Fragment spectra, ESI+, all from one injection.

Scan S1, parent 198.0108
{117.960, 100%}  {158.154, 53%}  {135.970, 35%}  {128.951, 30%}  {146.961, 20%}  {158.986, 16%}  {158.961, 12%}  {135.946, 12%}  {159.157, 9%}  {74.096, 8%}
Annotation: Likely inorganic or metal-containing ion. Confidence 0.80. Observed at 6.8 min.

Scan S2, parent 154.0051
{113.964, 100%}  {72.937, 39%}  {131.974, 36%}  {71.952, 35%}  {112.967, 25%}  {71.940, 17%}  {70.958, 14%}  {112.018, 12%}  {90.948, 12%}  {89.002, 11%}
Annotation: Likely inorganic or metal-containing ion. Confidence 0.80. Observed at 6.8 min.

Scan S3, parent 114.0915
{71.029, 100%}  {114.091, 86%}(precursor)  {74.096, 80%}  {72.081, 51%}(C4H10N+ loss of C2H2O)  {80.034, 39%}  {96.081, 21%}(C6H10N+ loss of H2O)  {70.065, 21%}(C4H8N+ loss of C2H4O)  {94.045, 17%}  {86.060, 12%}(C4H8NO+ loss of C2H4)  {58.065, 11%}(C3H8N+ loss of C3H4O)
Annotation: Composition C6H12NO+; not identified further. Confidence 0.98. Observed at 7.7 min.

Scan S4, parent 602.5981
{602.598, 100%}(precursor)  {295.310, 39%}(C19H39N2+)  {321.326, 34%}(C21H41N2+)  {308.295, 6%}(C20H38NO+)  {354.325, 5%}  {282.280, 5%}(C18H36NO+)  {206.892, 4%}  {63.003, 4%}
Annotation: Best ion formula, uncertain: C39H76N3O+. Confidence 0.62. Observed at 8.2 min.
Structure candidates for C39H75N3O [M+H]+, most likely first: CCCCCCCCC=CCCCCCCCC(=O)NC(C)N1CCN=C1CCCCCCCCCCCCCCCC (in silico): 0.19 | other: 0.81

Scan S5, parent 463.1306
{299.062, 100%}(C16H9F2N2O2+)  {223.064, 66%}  {225.043, 44%}  {167.056, 23%}  {285.009, 21%}  {91.058, 17%}(C4H11S+)  {281.051, 6%}  {359.025, 6%}  {274.313, 6%}  {227.021, 5%}
Annotation: Best ion formula, uncertain: C23H22F3N2O3S+. Likely class: Organooxygen compounds. Confidence 0.90. Observed at 8.2 min.

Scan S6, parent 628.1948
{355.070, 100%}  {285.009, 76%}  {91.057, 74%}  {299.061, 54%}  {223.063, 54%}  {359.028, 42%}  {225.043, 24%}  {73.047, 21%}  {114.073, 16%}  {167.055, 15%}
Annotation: Likely siloxane background ion. Confidence 0.95. Observed at 9.3 min.

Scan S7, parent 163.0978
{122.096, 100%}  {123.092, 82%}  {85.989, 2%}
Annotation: Composition C8H11N4+; not identified further. A better scan would help confirm this. Observed at 11.3 min.

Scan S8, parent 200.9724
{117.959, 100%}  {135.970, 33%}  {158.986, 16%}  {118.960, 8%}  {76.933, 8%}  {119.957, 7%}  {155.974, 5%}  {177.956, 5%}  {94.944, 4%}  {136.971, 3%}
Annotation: Likely inorganic or metal-containing ion. Confidence 0.80. Observed at 12.0 min.

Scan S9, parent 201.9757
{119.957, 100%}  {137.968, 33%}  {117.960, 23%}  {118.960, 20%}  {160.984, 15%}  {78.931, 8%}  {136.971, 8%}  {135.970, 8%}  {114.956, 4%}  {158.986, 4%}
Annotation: Likely inorganic or metal-containing ion. Confidence 0.80. Observed at 12.1 min.

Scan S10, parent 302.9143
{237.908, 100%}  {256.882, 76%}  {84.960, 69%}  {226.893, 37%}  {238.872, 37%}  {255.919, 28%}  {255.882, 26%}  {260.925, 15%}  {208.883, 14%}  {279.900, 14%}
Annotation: Likely inorganic or metal-containing ion. Confidence 0.80. Observed at 12.4 min.

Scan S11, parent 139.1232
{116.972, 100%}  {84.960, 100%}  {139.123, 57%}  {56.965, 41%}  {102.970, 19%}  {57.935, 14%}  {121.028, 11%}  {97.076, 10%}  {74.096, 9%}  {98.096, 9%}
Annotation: Best ion formula, uncertain: C8H15N2+. This spectrum alone may not be enough to confirm it. Some main peaks are unassigned, so the spectrum may be mixed. Observed at 14.4 min.

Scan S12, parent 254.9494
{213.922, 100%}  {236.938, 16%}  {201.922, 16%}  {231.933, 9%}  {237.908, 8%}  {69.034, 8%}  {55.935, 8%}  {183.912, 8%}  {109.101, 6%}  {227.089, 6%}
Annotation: Likely inorganic or metal-containing ion. Confidence 0.80. Observed at 15.0 min.

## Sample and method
Acquired on: Q Exactive
Study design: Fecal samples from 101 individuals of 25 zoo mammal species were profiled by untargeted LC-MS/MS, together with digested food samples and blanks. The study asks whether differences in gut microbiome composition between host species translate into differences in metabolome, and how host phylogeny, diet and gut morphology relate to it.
Run type: blank
Method: LC-MS/MS, Q Exactive, DDA
Title: LC-MS/MS metabolomes of fecal samples from zoo mammals
Keywords: Feces
